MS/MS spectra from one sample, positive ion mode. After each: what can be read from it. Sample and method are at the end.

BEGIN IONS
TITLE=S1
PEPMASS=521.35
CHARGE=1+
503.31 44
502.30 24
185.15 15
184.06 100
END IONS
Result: Ion formula probably C26H51NO7P+. The selected precursor is its M+1 isotope peak. Estimated probability 0.73. Retention 39.0 min. CE 35.

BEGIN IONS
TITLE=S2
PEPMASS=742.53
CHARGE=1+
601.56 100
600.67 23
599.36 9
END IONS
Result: Ion formula probably C41H77NO8P+. This scan alone may not settle the call. Estimated probability 0.70. Retention 39.0 min. CE 35.

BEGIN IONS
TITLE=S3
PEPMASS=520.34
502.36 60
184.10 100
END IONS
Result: C26H51NO7P+; most likely C26H50NO7P as [M+H]+. No structure assigned. Class: Glycerophospholipids. This scan alone may not settle the call. Estimated probability 0.73. Retention 39.1 min. CE 35.

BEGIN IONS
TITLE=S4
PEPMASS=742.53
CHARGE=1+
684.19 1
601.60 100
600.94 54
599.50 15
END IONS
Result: Ion formula probably C41H77NO8P+. This scan alone may not settle the call. Retention 39.1 min. CE 35.

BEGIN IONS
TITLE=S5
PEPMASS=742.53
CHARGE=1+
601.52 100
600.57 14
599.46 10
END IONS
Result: Ion formula probably C41H77NO8P+. Estimated probability 0.72. Retention 39.2 min. CE 35.

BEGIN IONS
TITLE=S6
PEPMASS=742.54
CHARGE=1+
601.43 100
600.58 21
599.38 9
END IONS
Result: Ion formula probably C41H77NO8P+. This scan alone may not settle the call. Retention 39.2 min. CE 35.

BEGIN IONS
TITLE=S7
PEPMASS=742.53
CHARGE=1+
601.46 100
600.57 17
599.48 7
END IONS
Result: Ion formula probably C41H77NO8P+. This scan alone may not settle the call. Estimated probability 0.70. Retention 39.3 min. CE 35.

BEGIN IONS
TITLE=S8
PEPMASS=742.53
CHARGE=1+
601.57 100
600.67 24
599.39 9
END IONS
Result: Ion formula probably C41H77NO8P+. This scan alone may not settle the call. Retention 39.4 min. CE 35.

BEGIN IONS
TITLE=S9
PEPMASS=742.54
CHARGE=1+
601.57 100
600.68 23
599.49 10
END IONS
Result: Ion formula probably C41H77NO8P+. This scan alone may not settle the call. Estimated probability 0.70. Retention 39.4 min. CE 35.

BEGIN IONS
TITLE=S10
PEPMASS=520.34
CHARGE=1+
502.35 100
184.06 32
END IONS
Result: Ion formula probably C26H51NO7P+. This scan alone may not settle the call. Retention 39.5 min. CE 35.

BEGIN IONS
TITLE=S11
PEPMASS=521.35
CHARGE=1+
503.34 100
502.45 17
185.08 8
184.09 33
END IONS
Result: A weak lead: LPC 18:2, C26H51NO7P, [M]+. The selected precursor is its M+1 isotope peak. Estimated probability 0.59. Retention 39.6 min. CE 35.

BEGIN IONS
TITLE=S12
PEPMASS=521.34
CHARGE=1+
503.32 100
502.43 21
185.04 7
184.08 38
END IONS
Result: A weak lead: LPC 18:2, C26H51NO7P, [M]+. The selected precursor is its M+1 isotope peak. Estimated probability 0.59. Retention 39.6 min. CE 35.

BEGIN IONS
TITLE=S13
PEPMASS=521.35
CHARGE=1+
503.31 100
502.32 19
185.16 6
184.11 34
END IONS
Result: A weak lead: LPC 18:2, C26H51NO7P, [M]+. The selected precursor is its M+1 isotope peak. Estimated probability 0.63. Retention 39.6 min. CE 35.

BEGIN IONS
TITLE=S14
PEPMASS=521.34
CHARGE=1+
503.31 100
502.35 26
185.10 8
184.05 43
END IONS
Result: A weak lead: LPC 18:2, C26H51NO7P, [M]+. The selected precursor is its M+1 isotope peak. Estimated probability 0.66. Retention 39.7 min. CE 35.

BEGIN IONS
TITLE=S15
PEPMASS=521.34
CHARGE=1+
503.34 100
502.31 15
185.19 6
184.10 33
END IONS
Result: A weak lead: LPC 18:2, C26H51NO7P, [M]+. The selected precursor is its M+1 isotope peak. Estimated probability 0.63. Retention 39.7 min. CE 35.

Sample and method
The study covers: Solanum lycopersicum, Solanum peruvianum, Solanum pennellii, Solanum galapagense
Instrument: LTQ-FT (Thermo Fisher Scientific)
Sample: organism: Solanum peruvianum; tissue: fruit; cultivar: LA0372
Project: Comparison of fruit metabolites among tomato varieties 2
